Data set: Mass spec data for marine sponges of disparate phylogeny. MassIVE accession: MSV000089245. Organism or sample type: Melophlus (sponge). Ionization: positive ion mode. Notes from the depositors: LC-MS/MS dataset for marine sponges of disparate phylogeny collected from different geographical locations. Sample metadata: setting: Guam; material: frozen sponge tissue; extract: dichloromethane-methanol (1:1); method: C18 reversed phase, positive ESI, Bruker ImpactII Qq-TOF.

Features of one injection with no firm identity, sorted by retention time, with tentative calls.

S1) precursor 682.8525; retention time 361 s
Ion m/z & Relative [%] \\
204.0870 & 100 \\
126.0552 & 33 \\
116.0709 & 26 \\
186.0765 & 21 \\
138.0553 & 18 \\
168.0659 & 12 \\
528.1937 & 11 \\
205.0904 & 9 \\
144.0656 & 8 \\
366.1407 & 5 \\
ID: Small ions: 168.0659 C8H10NO3+, 144.0656 C6H10NO3+, 138.0553 C7H8NO2+, 126.0552 C6H8NO2+, 116.0709 C5H10NO2+. No formula scored well. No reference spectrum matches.

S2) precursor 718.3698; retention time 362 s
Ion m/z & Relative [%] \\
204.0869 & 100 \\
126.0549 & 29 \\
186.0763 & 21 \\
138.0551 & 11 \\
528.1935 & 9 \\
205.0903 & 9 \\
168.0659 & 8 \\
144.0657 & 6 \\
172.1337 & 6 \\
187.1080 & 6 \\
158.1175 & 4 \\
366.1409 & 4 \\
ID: Small ions: 172.1337 C9H18NO2+, 168.0659 C8H10NO3+, 144.0657 C6H10NO3+, 138.0551 C7H8NO2+. No formula scored well. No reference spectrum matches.

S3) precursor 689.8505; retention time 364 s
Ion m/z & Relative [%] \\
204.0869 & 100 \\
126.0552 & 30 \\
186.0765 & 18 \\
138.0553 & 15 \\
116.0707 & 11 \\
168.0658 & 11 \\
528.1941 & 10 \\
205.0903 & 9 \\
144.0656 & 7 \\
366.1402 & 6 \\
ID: Small ions: 168.0658 C8H10NO3+, 144.0656 C6H10NO3+, 138.0553 C7H8NO2+, 126.0552 C6H8NO2+, 116.0707 C5H10NO2+. No formula scored well. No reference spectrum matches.

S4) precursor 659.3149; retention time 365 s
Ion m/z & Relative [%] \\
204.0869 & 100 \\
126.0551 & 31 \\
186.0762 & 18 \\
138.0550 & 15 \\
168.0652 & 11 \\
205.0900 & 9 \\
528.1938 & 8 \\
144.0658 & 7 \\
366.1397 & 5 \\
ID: Small ions: 144.0658 C6H10NO3+, 138.0550 C7H8NO2+, 126.0551 C6H8NO2+. No formula scored well. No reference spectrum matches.

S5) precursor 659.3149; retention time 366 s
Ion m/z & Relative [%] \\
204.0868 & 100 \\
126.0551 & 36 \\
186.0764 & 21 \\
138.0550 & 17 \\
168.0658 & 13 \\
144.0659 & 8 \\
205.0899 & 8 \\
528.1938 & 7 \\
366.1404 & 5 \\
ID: Small ions: 168.0658 C8H10NO3+, 144.0659 C6H10NO3+, 138.0550 C7H8NO2+, 126.0551 C6H8NO2+. No formula scored well. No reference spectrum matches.

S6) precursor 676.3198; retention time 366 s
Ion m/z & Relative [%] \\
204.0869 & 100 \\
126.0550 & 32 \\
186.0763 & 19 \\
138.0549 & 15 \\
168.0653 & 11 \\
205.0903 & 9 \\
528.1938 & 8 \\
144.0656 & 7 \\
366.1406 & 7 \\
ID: Small ions: 144.0656 C6H10NO3+, 126.0550 C6H8NO2+. No formula scored well. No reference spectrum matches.

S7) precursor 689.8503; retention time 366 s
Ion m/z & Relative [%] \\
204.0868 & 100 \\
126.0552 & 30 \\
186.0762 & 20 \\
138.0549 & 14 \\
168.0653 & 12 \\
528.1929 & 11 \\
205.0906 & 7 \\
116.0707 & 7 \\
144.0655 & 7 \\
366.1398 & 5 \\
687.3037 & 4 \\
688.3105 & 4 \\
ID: Small ions: 144.0655 C6H10NO3+, 126.0552 C6H8NO2+, 116.0707 C5H10NO2+. No formula scored well. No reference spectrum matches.

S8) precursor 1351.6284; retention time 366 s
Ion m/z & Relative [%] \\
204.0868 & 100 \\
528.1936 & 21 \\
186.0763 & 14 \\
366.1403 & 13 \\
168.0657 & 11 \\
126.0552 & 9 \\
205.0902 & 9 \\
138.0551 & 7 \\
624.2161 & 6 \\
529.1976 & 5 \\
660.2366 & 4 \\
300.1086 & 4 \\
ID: Small ions: 168.0657 C8H10NO3+, 138.0551 C7H8NO2+, 126.0552 C6H8NO2+. No formula scored well. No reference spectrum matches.

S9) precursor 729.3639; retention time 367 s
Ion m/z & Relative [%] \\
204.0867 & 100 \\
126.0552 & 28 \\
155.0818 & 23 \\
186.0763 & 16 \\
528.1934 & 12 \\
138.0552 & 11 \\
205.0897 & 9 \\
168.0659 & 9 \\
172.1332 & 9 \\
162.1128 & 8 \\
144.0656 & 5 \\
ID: Best ion formula, uncertain: C31H57N2O17+.
Fragment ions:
  126.0552 C6H8NO2+
  138.0552 C7H8NO2+
  144.0656 C6H10NO3+
  155.0818 C7H11N2O2+
  162.1128 C7H16NO3+
  168.0659 C8H10NO3+
  172.1332 C9H18NO2+
  186.0763 C8H12NO4+
  204.0867 C8H14NO5+
  528.1934 C20H34NO15+

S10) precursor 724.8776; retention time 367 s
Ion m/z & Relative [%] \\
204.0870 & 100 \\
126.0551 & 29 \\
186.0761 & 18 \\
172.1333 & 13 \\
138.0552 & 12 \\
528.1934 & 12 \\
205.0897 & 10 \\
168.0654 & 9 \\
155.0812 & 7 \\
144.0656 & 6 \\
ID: Small ions: 144.0656 C6H10NO3+, 138.0552 C7H8NO2+, 126.0551 C6H8NO2+. No formula scored well. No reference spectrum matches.

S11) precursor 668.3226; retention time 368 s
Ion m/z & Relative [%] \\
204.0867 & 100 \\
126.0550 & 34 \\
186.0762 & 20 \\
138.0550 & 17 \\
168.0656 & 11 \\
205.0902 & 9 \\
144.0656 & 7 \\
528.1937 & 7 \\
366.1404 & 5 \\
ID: Small ions: 144.0656 C6H10NO3+, 126.0550 C6H8NO2+. No formula scored well. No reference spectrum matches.

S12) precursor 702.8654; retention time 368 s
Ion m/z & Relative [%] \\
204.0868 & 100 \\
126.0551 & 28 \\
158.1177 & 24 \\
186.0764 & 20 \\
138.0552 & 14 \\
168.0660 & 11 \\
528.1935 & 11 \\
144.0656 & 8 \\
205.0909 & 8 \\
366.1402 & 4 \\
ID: Small ions: 168.0660 C8H10NO3+, 158.1177 C8H16NO2+, 144.0656 C6H10NO3+, 138.0552 C7H8NO2+, 126.0551 C6H8NO2+. No formula scored well. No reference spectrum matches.

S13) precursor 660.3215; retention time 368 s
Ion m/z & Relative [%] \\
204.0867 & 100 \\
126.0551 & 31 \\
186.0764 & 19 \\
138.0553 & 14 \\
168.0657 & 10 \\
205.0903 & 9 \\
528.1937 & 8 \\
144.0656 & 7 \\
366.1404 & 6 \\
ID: Small ions: 168.0657 C8H10NO3+, 144.0656 C6H10NO3+, 138.0553 C7H8NO2+, 126.0551 C6H8NO2+. No formula scored well. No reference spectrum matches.

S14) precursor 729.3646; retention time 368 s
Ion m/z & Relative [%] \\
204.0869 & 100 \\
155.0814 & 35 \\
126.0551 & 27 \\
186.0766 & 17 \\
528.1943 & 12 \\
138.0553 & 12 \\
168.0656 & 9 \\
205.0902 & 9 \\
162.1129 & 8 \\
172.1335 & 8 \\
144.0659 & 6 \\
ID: Best ion formula, uncertain: C31H57N2O17+.
Fragment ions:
  126.0551 C6H8NO2+
  138.0553 C7H8NO2+
  144.0659 C6H10NO3+
  155.0814 C7H11N2O2+
  162.1129 C7H16NO3+
  168.0656 C8H10NO3+
  172.1335 C9H18NO2+
  186.0766 C8H12NO4+
  204.0869 C8H14NO5+
  528.1943 C20H34NO15+

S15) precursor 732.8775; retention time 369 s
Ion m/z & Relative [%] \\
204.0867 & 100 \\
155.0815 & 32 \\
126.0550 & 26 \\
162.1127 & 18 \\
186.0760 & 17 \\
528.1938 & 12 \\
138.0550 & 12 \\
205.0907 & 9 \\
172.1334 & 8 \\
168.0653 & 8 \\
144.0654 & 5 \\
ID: Small ions: 172.1334 C9H18NO2+, 162.1127 C7H16NO3+, 155.0815 C7H11N2O2+, 144.0654 C6H10NO3+. No formula scored well. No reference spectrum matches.
